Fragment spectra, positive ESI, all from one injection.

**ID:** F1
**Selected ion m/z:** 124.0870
80.0499 ... 149 C5H6N+ (loss of CH4N2)
83.0608 ... 339 C4H7N2+ (loss of C2H3N)
124.0877 ... 10000 precursor
$$$$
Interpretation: Ion formula C6H10N3+; adduct and structure open. A better scan would help confirm this.

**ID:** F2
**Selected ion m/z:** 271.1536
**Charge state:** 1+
77.0388 ... 226
89.0598 ... 3457 C4H9O2+ (*CCOCCO)
91.0550 ... 716 C7H7+ (loss of C7H16O5)
93.0700 ... 2749 C7H9+ (loss of C7H14O5)
95.0499 ... 563 C6H7O+ (*Oc1ccccc1)
103.0540 ... 471 C8H7+ (loss of C6H16O5)
104.1075 ... 266
119.0500 ... 212
121.0650 ... 10000 C8H9O+ (*CCOc1ccccc1)
122.0678 ... 349
133.0861 ... 588 C6H13O3+ (*CCOCCOCCO)
147.0806 ... 385
165.0902 ... 1129
$$$$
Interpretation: [M+H]+ of C14H22O5, probably 2-[2-[2-(2-phenoxyethoxy)ethoxy]ethoxy]ethanol, OCCOCCOCCOCCOc1ccccc1.
Structure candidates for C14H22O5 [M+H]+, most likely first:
2-[2-[2-(2-phenoxyethoxy)ethoxy]ethoxy]ethanol, OCCOCCOCCOCCOc1ccccc1 77%
none of these 23%

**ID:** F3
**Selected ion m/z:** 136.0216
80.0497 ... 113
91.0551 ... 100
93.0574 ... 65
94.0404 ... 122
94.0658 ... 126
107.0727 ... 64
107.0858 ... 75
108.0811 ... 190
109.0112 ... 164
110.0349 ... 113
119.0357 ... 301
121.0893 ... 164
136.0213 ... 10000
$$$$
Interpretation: Ion formula probably C7H6NS+. The call may need more than this one scan.

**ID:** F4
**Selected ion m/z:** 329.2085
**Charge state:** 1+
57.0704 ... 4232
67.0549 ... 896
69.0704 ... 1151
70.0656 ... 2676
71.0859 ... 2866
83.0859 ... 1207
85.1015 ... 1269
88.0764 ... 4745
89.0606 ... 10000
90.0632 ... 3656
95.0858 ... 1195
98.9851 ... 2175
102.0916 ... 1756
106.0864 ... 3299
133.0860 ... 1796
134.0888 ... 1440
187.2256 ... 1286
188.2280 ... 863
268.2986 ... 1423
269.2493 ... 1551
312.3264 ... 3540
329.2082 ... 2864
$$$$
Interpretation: Small ions: 133.0860 C6H13O3+, 106.0864 C4H12NO2+, 102.0916 C5H12NO+, 95.0858 C7H11+, 88.0764 C4H10NO+, 85.1015 C6H13+, 83.0859 C6H11+, 71.0859 C5H11+, 70.0656 C4H8N+, 69.0704 C5H9+, 67.0549 C5H7+, 57.0704 C4H9+.

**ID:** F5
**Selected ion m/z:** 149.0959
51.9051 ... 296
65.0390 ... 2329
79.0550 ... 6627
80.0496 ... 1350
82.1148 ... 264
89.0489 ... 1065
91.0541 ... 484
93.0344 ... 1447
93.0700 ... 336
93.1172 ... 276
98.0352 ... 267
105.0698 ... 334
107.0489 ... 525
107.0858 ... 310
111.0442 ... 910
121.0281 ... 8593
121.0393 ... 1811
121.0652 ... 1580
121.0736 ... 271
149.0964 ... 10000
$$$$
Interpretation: Ion formula C10H13O+; adduct and structure open.

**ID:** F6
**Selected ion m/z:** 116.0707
58.0660 ... 844 C3H8N+ (loss of C2H2O2)
59.0735 ... 750
60.0815 ... 214
70.0658 ... 10000 C4H8N+ pyrrolinium (proline/pyrrolidine immonium)
72.0446 ... 296
74.0969 ... 492
98.0717 ... 538
100.0756 ... 361
116.0713 ... 3135 precursor
$$$$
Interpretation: [M+H]+ of C5H9NO2, probably Proline, O=C(O)C1CCCN1. Likely class: Carboxylic acids and derivatives.
Structure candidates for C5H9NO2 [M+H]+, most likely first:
Proline, O=C(O)C1CCCN1 77%
2-(prop-1-enylamino)acetic acid, CC=CNCC(=O)O 3%
none of these 20%

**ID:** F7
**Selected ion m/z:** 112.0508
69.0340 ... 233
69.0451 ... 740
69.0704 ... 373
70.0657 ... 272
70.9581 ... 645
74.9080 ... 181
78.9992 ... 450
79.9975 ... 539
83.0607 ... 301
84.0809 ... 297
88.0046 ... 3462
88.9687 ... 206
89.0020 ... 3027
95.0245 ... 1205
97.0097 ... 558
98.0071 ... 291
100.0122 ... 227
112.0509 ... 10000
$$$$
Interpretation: Ion formula probably C4H6N3O+.

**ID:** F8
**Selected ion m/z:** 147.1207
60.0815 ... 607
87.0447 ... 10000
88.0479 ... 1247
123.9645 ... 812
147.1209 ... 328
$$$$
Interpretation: Tentatively Acetylcholine, CC(=O)OCC[N+](C)(C)C (C7H16NO2, [M]+). Likely class: Organonitrogen compounds. The selected precursor is its M+1 isotope peak.

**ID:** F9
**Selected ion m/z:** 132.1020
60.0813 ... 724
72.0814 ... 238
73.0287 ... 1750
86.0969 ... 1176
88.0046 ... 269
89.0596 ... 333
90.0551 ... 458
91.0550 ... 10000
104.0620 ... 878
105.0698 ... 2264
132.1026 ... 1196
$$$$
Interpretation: Likely formula C6H13NO2 ([M+H]+, ion C6H14NO2+). Some main peaks are unassigned, so the spectrum may be mixed.

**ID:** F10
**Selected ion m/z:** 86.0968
56.0499 ... 706 C3H6N+ (loss of C2H6)
70.0656 ... 215
71.0737 ... 7334
86.0970 ... 10000 precursor
$$$$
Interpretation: Ion formula probably C5H12N+.
Structure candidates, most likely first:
n,n,n-trimethylethenaminium, C=C[N+](C)(C)C as [M]+ 17%
diethyl(methanidylidene)azanium, [CH-]=[N+](CC)CC as [M+H]+ 7%
N-ethenyl-N-methylethanamine, C=CN(C)CC as [M+H]+ 3%
none of these 73%

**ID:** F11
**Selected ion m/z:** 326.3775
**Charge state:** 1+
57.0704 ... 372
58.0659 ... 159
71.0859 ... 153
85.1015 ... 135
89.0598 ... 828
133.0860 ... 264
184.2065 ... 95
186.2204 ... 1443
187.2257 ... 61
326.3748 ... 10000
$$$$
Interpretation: Small ions: 89.0598 C4H9O2+, 85.1015 C6H13+, 71.0859 C5H11+, 57.0704 C4H9+.

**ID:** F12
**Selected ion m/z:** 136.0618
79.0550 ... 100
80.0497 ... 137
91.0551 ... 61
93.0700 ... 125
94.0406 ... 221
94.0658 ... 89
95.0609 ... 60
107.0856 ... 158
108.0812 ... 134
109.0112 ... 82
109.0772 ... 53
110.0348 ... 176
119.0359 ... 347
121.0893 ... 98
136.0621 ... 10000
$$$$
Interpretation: Ion formula C5H6N5+; adduct and structure open.

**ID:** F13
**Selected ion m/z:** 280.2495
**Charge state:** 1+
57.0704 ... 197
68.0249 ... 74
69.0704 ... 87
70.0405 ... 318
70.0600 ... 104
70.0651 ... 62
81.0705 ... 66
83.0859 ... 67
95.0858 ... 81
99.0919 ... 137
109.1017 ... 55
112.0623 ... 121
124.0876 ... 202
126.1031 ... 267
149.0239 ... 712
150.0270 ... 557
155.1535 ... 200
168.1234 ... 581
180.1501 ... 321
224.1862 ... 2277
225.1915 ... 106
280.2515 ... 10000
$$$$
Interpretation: Small ions: 126.1031 C6H12N3+, 124.0876 C6H10N3+, 99.0919 C5H11N2+, 70.0405 C2H4N3+, 57.0704 C4H9+.

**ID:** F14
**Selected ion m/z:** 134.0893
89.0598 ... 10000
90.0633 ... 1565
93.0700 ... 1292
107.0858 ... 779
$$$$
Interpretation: Likely formula C6H12O3 ([M+H]+, ion C6H13O3+). The selected precursor is its M+1 isotope peak.

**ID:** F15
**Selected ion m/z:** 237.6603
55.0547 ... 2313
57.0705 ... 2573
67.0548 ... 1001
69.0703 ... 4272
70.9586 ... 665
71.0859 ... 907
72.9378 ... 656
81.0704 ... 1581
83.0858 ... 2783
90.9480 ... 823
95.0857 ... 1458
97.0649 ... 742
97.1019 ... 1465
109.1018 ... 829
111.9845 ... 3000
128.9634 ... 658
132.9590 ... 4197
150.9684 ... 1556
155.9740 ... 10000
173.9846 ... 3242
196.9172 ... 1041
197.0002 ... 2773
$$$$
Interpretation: Unassigned.

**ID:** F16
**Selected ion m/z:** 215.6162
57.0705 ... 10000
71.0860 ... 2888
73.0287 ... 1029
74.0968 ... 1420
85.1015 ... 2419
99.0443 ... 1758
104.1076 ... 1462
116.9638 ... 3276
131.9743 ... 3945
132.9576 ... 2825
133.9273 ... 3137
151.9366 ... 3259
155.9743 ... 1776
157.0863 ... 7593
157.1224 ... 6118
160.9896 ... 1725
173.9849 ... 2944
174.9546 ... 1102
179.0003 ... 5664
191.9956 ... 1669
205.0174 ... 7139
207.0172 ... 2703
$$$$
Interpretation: No confident match or formula.

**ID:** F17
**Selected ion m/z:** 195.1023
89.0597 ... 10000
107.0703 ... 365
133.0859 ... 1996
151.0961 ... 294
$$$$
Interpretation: Small ions: 89.0597 C4H9O2+.

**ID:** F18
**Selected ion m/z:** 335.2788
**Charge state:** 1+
57.0705 ... 3660 C4H9+
71.0860 ... 3223 C5H11+
73.0656 ... 357
83.0860 ... 316
85.1015 ... 2993 C6H13+
89.0598 ... 10000
107.0704 ... 264
133.0860 ... 1866
151.0959 ... 245
195.1233 ... 383
$$$$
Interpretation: [M+H]+ of C18H38O5; a weak lead is 2-[2-[2-(2-decoxyethoxy)ethoxy]ethoxy]ethanol, CCCCCCCCCCOCCOCCOCCOCCO or something close to it. Likely class: Organooxygen compounds.
Structure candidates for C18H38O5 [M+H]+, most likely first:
2-[2-[2-(2-decoxyethoxy)ethoxy]ethoxy]ethanol, CCCCCCCCCCOCCOCCOCCOCCO 70%
none of these 30%

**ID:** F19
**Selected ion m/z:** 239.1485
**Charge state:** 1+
89.0598 ... 10000 C4H9O2+ (*CCOCCO)
90.0633 ... 211
133.0860 ... 2357 C6H13O3+ (*CCOCCOCCO)
$$$$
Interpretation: [M+H]+ of C10H22O6, probably pentaethylene glycol, OCCOCCOCCOCCOCCO.
Structure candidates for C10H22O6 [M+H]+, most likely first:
pentaethylene glycol, OCCOCCOCCOCCOCCO 90%
none of these 10%

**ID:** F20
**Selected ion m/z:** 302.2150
55.0549 ... 3662 C4H7+
57.0706 ... 2659 C4H9+
67.0550 ... 6016 C5H7+
69.0705 ... 5669 C5H9+
79.0551 ... 2937 C6H7+
81.0706 ... 10000 C6H9+
83.0860 ... 4624 C6H11+
87.0265 ... 2668 C4H7S+
93.0701 ... 5967 C7H9+
95.0860 ... 9590 C7H11+
97.1012 ... 3313 C7H13+
107.0860 ... 5352 C8H11+ (loss of C8H21NO2S)
109.1018 ... 5278 C8H13+ (loss of C8H19NO2S)
121.1010 ... 7954 C9H13+ (loss of C7H19NO2S)
123.1172 ... 2207 C9H15+ (loss of C7H17NO2S)
135.1166 ... 8447 C10H15+ (loss of C6H17NO2S)
149.1317 ... 4502
198.2206 ... 6709
256.2074 ... 2998
285.1866 ... 2067
286.9997 ... 2040
302.2152 ... 3345 precursor
$$$$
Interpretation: Likely formula C16H31NO2S ([M+H]+, ion C16H32NO2S+).
Structure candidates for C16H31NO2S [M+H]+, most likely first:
2-dodecyl-1,3-thiazolidine-4-carboxylic acid, CCCCCCCCCCCCC1NC(C(=O)O)CS1 45%
none of these 55%

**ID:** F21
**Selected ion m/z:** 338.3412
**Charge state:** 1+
55.0548 ... 4446 C4H7+
57.0704 ... 7388 C4H9+
67.0549 ... 2502 C5H7+
69.0703 ... 10000 C5H9+
71.0860 ... 4897 C5H11+
81.0704 ... 5244 C6H9+
83.0858 ... 9756 C6H11+
85.1014 ... 2600 C6H13+
93.0699 ... 2064 C7H9+
95.0858 ... 5107 C7H11+
97.0651 ... 2289 C6H9O+
97.1020 ... 7886 C7H13+
100.0755 ... 2620 C5H10NO+
107.0858 ... 2305 C8H11+
109.1016 ... 3269 C8H13+
111.0806 ... 2220 C7H11O+
111.1171 ... 3391 C8H15+
114.0914 ... 2646 C6H12NO+
121.1007 ... 2812 C9H13+
135.1164 ... 3494 C10H15+
149.1315 ... 2197
338.3402 ... 3323 precursor
$$$$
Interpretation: Likely formula C22H43NO ([M+H]+, ion C22H44NO+). Likely class: Fatty Acyls.

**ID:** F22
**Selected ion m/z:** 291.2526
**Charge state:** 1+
57.0705 ... 4277 C4H9+
71.0860 ... 3652 C5H11+
73.0656 ... 205
83.0858 ... 229
85.1015 ... 3206 C6H13+
89.0598 ... 10000
107.0703 ... 242
133.0859 ... 885
151.0960 ... 851 C6H15O4+ (loss of C10H20)
$$$$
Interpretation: [M+H]+ of C16H34O4; a weak lead is 2-[2-(2-decoxyethoxy)ethoxy]ethanol, CCCCCCCCCCOCCOCCOCCO or something close to it. Likely class: Organooxygen compounds.
Structure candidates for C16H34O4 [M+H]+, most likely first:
2-[2-(2-decoxyethoxy)ethoxy]ethanol, CCCCCCCCCCOCCOCCOCCO 54%
2-[2-(2-decan-2-yloxyethoxy)ethoxy]ethanol, CCCCCCCCC(C)OCCOCCOCCO 4%
none of these 42%

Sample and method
Source given for the study: Rattus norvegicus
Instrument: Thermo Q Exactive HF-X Orbitrap
Method: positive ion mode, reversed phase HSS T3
Sample metadata: chromatography: Reversed phase; ACQUITY UPLC HSS T3 (100 x 2.1mm,1.8um); material: Rat H9C2 cell line
Dataset: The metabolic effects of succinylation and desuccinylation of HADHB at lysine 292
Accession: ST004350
